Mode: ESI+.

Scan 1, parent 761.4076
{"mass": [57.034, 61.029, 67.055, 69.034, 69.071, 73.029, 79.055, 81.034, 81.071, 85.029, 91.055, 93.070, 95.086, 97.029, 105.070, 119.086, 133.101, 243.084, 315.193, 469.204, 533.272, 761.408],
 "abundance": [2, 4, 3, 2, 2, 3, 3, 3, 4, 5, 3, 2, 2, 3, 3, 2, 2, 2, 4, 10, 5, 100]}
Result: Fragments: 533.272 C27H42NaO9+, 469.204 C21H34NaO10+, 85.029 C4H5O2+. Tentative composition C39H62NaO13+. Estimated probability 0.56. Collision energy 27.5.

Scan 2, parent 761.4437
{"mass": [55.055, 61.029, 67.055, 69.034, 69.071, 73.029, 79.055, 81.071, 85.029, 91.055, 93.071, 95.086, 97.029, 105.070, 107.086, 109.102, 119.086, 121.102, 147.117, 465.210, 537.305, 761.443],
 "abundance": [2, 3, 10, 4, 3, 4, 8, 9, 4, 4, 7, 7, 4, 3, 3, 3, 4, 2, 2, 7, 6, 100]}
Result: Tentative composition C40H66NaO12+. Estimated probability 0.56. Collision energy 27.5.

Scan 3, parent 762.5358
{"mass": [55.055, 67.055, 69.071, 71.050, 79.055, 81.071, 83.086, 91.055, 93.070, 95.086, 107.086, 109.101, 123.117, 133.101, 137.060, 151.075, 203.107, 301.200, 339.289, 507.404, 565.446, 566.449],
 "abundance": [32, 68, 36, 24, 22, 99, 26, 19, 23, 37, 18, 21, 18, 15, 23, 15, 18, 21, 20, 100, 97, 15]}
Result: By mass alone: 137.060 C8H9O2+, 109.101 C8H13+, 107.086 C8H11+, 95.086 C7H11+, 93.070 C7H9+, 91.055 C7H7+, 83.086 C6H11+, 81.071 C6H9+. Often a marker: 91.055 (benzyl or tropylium); isomers are possible. No formula scored well. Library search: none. Collision energy 27.5.

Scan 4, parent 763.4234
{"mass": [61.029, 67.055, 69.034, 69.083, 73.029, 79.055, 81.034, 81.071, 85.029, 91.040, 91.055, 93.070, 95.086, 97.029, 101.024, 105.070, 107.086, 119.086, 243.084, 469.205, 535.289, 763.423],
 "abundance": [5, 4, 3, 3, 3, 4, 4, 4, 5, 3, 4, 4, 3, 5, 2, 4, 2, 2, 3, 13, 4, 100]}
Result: Tentative composition C39H64NaO13+. Estimated probability 0.56. Collision energy 27.5.

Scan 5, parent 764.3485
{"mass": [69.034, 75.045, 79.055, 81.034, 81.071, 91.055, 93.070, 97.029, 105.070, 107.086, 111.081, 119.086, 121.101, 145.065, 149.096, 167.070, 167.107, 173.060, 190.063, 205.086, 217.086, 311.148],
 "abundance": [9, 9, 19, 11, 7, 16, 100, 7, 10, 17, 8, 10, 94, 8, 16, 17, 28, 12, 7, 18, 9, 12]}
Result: By mass alone: 149.096 C10H13O+, 121.101 C9H13+, 119.086 C9H11+, 111.081 C7H11O+, 107.086 C8H11+, 105.070 C8H9+, 93.070 C7H9+, 91.055 C7H7+. Often a marker: 91.055 (benzyl or tropylium); isomers are possible. No formula scored well. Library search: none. Collision energy 27.5.

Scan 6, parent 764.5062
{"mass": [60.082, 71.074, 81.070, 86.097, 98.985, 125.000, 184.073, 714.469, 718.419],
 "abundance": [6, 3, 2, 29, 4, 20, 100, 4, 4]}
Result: Likely formula C39H74NO11P ([M+H]+, ion C39H75NO11P+). Estimated probability 0.78. Collision energy 27.5.
Chance of each structure for C39H74NO11P [M+H]+: CCCCCCCOC(=O)CCCCCCC(=O)CCC(COP(=O)([O-])OCC[N+](C)(C)C)OC(=O)CCCCCCC(=O)OCCCCCCC (0.48); something else (0.52)

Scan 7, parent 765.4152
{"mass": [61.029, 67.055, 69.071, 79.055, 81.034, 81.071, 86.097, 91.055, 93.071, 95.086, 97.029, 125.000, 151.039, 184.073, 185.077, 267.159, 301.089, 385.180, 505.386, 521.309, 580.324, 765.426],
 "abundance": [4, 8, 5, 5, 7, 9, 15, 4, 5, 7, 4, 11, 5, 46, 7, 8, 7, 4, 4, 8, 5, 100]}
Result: By mass alone: 97.029 C5H5O2+, 95.086 C7H11+, 93.071 C7H9+, 91.055 C7H7+, 86.097 C5H12N+. No formula scored well. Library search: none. Collision energy 27.5.

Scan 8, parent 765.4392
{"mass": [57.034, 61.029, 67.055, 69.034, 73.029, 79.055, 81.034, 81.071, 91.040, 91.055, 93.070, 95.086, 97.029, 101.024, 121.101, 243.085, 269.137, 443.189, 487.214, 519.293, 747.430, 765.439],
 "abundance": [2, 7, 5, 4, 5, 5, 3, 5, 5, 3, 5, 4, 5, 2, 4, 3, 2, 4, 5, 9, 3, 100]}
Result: Mass differences fit H2O to 747.430. Likely formula C39H66O13 ([M+Na]+, ion C39H66NaO13+). Estimated probability 0.81. Collision energy 27.5.

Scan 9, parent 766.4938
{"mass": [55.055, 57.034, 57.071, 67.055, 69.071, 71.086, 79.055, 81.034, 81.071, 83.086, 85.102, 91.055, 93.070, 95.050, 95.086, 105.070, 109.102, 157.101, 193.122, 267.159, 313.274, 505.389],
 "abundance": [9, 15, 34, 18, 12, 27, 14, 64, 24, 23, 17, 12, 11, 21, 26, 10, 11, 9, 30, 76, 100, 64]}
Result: Peaks explained: 313.274 C19H37O3+, 267.159 C15H23O4+, 193.122 C12H17O2+, 81.034 C5H5O+, 71.086 C5H11+, 57.071 C4H9+. Tentative composition C38H72NO14+. Estimated probability 0.68. Collision energy 27.5.

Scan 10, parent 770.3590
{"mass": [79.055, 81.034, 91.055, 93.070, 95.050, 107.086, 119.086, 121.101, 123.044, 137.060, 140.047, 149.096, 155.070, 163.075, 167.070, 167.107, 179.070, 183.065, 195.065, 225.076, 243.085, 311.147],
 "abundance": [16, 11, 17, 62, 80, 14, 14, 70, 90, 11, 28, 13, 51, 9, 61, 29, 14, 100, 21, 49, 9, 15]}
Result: By mass alone: 155.070 C8H11O3+, 123.044 C7H7O2+, 121.101 C9H13+, 119.086 C9H11+, 95.050 C6H7O+, 93.070 C7H9+, 91.055 C7H7+, 79.055 C6H7+. Often a marker: 91.055 (benzyl or tropylium); isomers are possible. No formula scored well. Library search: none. Collision energy 27.5.

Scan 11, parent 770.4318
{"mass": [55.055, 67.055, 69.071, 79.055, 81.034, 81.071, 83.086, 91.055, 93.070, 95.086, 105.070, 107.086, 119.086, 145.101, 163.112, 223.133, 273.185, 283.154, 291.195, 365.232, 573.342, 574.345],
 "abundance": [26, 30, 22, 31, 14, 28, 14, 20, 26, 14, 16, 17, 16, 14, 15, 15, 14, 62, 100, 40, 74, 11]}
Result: Likely formula C39H60O14 ([M+NH4]+, ion C39H64NO14+). Estimated probability 0.75. Collision energy 27.5.

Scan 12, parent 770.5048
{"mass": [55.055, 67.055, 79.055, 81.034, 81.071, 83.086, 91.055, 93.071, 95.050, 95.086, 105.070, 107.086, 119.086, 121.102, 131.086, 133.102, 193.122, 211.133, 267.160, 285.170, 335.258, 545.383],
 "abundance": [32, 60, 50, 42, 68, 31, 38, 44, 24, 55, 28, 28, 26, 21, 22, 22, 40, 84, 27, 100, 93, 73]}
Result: By mass alone: 107.086 C8H11+, 105.070 C8H9+, 95.086 C7H11+, 93.071 C7H9+, 91.055 C7H7+, 83.086 C6H11+, 81.071 C6H9+, 81.034 C5H5O+. Often a marker: 91.055 (benzyl or tropylium); isomers are possible. No formula scored well. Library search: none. Collision energy 27.5.

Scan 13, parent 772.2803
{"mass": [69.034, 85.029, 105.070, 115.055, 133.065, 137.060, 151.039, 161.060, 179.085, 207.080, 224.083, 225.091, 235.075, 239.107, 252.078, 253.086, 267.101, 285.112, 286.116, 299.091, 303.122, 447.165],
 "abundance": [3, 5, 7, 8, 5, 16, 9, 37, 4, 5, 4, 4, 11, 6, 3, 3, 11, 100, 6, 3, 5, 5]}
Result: By mass alone: 115.055 C9H7+, 105.070 C8H9+. No formula scored well. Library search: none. Collision energy 27.5.

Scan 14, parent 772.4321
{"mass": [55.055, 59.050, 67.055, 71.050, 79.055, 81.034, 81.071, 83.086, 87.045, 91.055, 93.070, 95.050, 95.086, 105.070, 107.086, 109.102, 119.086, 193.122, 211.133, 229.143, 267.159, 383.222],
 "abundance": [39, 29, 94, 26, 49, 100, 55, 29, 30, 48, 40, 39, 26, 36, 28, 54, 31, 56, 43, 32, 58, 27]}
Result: By mass alone: 109.102 C8H13+, 105.070 C8H9+, 95.050 C6H7O+, 93.070 C7H9+, 91.055 C7H7+, 81.071 C6H9+, 81.034 C5H5O+, 79.055 C6H7+. Often a marker: 91.055 (benzyl or tropylium); isomers are possible. No formula scored well. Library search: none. Collision energy 27.5.

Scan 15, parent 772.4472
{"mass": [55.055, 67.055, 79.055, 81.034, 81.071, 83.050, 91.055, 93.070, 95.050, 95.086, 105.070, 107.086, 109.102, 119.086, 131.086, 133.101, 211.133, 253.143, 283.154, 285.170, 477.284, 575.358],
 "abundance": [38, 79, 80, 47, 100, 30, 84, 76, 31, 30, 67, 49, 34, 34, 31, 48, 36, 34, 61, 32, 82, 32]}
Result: Likely formula C39H62O14 ([M+NH4]+, ion C39H66NO14+). Estimated probability 0.80. Collision energy 27.5.

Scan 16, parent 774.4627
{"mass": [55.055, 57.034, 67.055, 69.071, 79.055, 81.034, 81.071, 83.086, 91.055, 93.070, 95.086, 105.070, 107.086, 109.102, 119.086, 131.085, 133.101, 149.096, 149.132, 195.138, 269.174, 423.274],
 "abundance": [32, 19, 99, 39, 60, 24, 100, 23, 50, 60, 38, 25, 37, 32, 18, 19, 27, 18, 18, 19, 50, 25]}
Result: Peaks explained: 81.071 C6H9+, 67.055 C5H7+. Likely formula C39H64O14 ([M+NH4]+, ion C39H68NO14+). Estimated probability 0.77. Collision energy 27.5.

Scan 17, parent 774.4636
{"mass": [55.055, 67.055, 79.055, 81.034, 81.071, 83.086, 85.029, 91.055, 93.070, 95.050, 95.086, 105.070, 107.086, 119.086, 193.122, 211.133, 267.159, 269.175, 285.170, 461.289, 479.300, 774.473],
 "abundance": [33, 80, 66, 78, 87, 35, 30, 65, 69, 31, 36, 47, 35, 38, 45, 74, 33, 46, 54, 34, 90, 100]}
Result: By mass alone: 119.086 C9H11+, 107.086 C8H11+, 105.070 C8H9+, 95.086 C7H11+, 93.070 C7H9+, 91.055 C7H7+, 81.034 C5H5O+, 79.055 C6H7+. Often a marker: 91.055 (benzyl or tropylium); isomers are possible. No formula scored well. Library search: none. Collision energy 27.5.

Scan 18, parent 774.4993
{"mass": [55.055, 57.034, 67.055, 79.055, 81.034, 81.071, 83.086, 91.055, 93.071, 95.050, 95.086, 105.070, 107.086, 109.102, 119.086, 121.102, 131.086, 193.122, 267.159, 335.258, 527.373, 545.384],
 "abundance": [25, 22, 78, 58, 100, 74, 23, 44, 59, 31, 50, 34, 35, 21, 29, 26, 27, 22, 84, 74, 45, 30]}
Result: By mass alone: 107.086 C8H11+, 105.070 C8H9+, 95.086 C7H11+, 95.050 C6H7O+, 93.071 C7H9+, 91.055 C7H7+, 81.071 C6H9+, 79.055 C6H7+. Often a marker: 91.055 (benzyl or tropylium); isomers are possible. No formula scored well. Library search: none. Collision energy 27.5.

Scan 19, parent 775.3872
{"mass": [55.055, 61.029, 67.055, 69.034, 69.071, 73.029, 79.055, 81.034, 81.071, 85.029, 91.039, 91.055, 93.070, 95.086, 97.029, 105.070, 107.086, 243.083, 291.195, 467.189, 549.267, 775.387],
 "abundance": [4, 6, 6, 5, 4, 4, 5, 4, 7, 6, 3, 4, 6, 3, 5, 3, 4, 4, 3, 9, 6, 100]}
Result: By mass alone: 107.086 C8H11+, 97.029 C5H5O2+, 93.070 C7H9+, 91.055 C7H7+, 85.029 C4H5O2+, 81.071 C6H9+, 81.034 C5H5O+, 79.055 C6H7+. Often a marker: 91.055 (benzyl or tropylium); isomers are possible. No formula scored well. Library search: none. Collision energy 27.5.

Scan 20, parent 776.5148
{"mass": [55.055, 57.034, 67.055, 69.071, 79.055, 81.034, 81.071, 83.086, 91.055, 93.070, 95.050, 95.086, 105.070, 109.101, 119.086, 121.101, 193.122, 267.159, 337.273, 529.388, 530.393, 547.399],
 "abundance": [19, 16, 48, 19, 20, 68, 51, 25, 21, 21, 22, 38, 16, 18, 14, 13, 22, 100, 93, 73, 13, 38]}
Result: By mass alone: 95.086 C7H11+, 95.050 C6H7O+, 93.070 C7H9+, 91.055 C7H7+, 83.086 C6H11+, 81.071 C6H9+, 81.034 C5H5O+, 79.055 C6H7+. Often a marker: 91.055 (benzyl or tropylium); isomers are possible. No formula scored well. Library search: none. Collision energy 27.5.

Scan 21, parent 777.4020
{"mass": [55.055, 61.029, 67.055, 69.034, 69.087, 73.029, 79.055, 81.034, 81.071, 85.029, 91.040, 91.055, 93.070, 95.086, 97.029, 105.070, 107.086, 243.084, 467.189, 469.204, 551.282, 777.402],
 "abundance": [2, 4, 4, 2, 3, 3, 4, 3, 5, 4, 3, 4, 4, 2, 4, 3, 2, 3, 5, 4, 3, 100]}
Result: By mass alone: 105.070 C8H9+, 97.029 C5H5O2+, 93.070 C7H9+, 91.055 C7H7+, 91.040 C3H7O3+, 85.029 C4H5O2+, 81.034 C5H5O+, 79.055 C6H7+. Often a marker: 91.055 (benzyl or tropylium); isomers are possible. No formula scored well. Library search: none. Collision energy 27.5.

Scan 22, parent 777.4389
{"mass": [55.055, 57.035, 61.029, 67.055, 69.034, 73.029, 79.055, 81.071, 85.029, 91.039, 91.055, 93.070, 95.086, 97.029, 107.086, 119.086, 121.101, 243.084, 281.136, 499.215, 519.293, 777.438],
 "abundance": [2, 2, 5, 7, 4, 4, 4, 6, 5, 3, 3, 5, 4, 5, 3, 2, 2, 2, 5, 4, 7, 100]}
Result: By mass alone: 107.086 C8H11+, 97.029 C5H5O2+, 95.086 C7H11+, 93.070 C7H9+, 91.055 C7H7+, 91.039 C3H7O3+, 81.071 C6H9+, 79.055 C6H7+. Often a marker: 91.055 (benzyl or tropylium); isomers are possible. No formula scored well. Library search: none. Collision energy 27.5.

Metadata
Species named by the depositors: Callistemon rigidus
Mass spectrometer: Q Exactive
Data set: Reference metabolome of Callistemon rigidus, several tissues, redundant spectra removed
